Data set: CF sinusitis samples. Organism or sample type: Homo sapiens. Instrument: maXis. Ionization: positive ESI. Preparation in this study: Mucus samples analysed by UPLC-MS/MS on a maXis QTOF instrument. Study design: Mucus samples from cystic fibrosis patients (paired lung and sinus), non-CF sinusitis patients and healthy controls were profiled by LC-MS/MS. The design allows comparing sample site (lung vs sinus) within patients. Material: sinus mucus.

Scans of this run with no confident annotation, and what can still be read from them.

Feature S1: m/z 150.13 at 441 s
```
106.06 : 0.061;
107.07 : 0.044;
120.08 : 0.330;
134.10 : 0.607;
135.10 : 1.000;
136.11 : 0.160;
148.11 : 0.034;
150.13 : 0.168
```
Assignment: Composition C10H16N+; not identified further. Class: Pyridines and derivatives. A better scan would help confirm this. (p = 0.95)

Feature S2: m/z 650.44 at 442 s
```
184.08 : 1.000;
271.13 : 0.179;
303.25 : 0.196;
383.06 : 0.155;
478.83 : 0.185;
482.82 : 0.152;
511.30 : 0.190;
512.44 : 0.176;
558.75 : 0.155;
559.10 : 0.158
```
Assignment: Ion formula probably C33H65NO9P+. A better scan would help confirm this.

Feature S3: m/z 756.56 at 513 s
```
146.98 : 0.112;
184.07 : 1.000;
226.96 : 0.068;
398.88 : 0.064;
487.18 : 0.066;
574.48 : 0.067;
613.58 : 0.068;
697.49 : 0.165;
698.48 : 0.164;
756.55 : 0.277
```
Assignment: Tentatively the lipid PC 34:3 (C42H78NO8P, [M+H]+). A better scan would help confirm this. (p = 0.69)
